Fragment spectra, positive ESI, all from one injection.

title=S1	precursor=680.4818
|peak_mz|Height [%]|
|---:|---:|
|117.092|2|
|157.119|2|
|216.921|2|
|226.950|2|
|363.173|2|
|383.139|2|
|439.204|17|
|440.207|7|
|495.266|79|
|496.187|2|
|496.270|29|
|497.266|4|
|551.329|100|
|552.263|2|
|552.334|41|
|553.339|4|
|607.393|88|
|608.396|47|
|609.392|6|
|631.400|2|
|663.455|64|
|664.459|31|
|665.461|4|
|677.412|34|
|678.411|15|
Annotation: Likely Tris(2,4-di-tert-butylphenyl)phosphate, CC(C)(C)c1ccc(OP(=O)(Oc2ccc(C(C)(C)C)cc2C(C)(C)C)Oc2ccc(C(C)(C)C)cc2C(C)(C)C)c(C(C)(C)C)c1 or a close isomer (C42H63O4P, [M+NH4]+). RT 655 s.
Candidates for C42H63O4P [M+NH4]+, with the chance of each: Tris(2,4-di-tert-butylphenyl)phosphate, CC(C)(C)c1ccc(OP(=O)(Oc2ccc(C(C)(C)C)cc2C(C)(C)C)Oc2ccc(C(C)(C)C)cc2C(C)(C)C)c(C(C)(C)C)c1: 41%; not listed: 59%
Annotated peaks: 663.455: C42H64O4P+ (loss of NH3); 608.396: C38H57O4P+•; 607.393: C38H56O4P+ (loss of C4H11N); 551.329: C34H48O4P+; 495.266: C30H40O4P+; 439.204: C26H32O4P+

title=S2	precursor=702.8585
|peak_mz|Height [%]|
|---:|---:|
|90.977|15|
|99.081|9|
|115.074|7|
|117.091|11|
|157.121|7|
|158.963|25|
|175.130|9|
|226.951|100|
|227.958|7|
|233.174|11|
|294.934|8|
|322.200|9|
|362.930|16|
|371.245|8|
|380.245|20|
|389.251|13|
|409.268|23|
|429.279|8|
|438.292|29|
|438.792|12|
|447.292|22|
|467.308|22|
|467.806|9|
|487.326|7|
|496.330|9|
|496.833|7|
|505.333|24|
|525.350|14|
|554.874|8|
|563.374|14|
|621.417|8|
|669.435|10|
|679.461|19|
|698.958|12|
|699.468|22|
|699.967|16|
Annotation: Probably not a sample metabolite as such: salt cluster ion, C7H14O21P2Na9+. This scan alone may not settle the call. RT 698 s.

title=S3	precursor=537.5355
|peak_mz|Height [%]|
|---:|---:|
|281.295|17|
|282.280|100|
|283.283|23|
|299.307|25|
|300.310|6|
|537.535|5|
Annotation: Tentatively N-[2-(hexadecanoylamino)ethyl]hexadecanamide, CCCCCCCCCCCCCCCC(=O)NCCNC(=O)CCCCCCCCCCCCCCC or a related isomer (C34H68N2O2, [M+H]+). Class: Fatty Acyls. RT 660 s.
Candidates for C34H68N2O2 [M+H]+, with the chance of each: N-[2-(hexadecanoylamino)ethyl]hexadecanamide, CCCCCCCCCCCCCCCC(=O)NCCNC(=O)CCCCCCCCCCCCCCC: 68%; not listed: 32%
Annotated peaks: 537.535: C34H69N2O2+ precursor; 299.307: C18H39N2O+; 282.280: C18H36NO+; 281.295: C18H37N2+

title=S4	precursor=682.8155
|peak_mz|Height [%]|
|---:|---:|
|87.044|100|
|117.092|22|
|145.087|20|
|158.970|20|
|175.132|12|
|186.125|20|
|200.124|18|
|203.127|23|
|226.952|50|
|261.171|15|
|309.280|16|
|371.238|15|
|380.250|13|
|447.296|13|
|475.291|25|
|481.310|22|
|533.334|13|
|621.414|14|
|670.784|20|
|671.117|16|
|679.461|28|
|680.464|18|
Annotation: By mass alone: 145.087 C7H13O3+, 87.044 C4H7O2+. RT 666 s.

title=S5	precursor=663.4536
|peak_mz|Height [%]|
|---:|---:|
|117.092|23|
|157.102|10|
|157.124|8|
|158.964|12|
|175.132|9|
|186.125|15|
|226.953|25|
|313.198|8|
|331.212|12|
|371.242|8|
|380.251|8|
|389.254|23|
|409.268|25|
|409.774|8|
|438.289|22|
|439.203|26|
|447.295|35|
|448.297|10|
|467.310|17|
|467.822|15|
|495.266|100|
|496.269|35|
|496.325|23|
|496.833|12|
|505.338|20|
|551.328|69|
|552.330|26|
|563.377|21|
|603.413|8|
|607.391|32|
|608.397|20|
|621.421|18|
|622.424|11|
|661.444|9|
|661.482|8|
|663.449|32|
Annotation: Likely Tris(2,4-di-tert-butylphenyl)phosphate, CC(C)(C)c1ccc(OP(=O)(Oc2ccc(C(C)(C)C)cc2C(C)(C)C)Oc2ccc(C(C)(C)C)cc2C(C)(C)C)c(C(C)(C)C)c1 or a close isomer (C42H63O4P, [M+H]+). RT 656 s.

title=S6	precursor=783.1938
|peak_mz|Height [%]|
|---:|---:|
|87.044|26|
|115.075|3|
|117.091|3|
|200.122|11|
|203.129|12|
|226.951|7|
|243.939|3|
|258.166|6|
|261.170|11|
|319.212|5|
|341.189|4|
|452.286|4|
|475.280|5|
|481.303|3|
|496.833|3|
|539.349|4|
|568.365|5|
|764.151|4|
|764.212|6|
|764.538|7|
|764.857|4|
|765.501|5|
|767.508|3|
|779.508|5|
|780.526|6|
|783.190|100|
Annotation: By mass alone: 117.091 C6H13O2+, 87.044 C4H7O2+. RT 662 s.

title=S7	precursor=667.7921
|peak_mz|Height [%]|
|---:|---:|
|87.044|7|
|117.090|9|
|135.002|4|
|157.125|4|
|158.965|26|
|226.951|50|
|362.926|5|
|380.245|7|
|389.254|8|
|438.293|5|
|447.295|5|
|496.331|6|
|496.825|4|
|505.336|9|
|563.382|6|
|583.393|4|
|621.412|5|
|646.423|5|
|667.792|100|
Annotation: Reads as inorganic or metal-containing ion. RT 665 s.

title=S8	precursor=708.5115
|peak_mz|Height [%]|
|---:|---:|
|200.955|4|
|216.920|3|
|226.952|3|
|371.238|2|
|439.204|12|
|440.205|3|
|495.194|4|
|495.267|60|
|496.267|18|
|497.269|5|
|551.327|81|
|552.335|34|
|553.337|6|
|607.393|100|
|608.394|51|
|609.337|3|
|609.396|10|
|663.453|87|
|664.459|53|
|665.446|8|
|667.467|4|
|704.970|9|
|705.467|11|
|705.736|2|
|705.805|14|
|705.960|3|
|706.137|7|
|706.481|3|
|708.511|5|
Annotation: Precursor loses C2H7N to 663.453. Ranked ion formulas (unconfirmed): C44H71NO4P+, score 0.11. RT 654 s.

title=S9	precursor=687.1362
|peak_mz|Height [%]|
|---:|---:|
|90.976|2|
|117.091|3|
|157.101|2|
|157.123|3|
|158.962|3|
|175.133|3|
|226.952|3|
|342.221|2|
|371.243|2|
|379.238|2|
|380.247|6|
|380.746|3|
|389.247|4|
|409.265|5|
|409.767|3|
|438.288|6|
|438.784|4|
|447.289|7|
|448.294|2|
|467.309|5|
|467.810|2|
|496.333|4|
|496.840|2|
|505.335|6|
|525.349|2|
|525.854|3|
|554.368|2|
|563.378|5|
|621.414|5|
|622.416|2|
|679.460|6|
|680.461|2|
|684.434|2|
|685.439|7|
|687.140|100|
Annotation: By mass alone: 157.101 C12H13+, 117.091 C6H13O2+. RT 673 s.

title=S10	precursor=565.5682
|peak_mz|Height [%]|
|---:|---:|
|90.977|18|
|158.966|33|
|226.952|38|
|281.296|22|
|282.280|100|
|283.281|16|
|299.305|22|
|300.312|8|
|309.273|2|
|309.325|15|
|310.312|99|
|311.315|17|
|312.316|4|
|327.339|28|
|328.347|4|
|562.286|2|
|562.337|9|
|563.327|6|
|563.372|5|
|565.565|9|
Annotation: Tentative composition C36H73N2O2+. This spectrum alone may not be enough to confirm it. RT 729 s.

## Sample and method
Source: Mus musculus
Acquired on: maXis
Study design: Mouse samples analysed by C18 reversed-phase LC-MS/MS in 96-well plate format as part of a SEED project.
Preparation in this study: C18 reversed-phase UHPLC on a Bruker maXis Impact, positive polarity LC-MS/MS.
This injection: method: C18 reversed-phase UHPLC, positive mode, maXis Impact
Data set: SEED - select analysis files
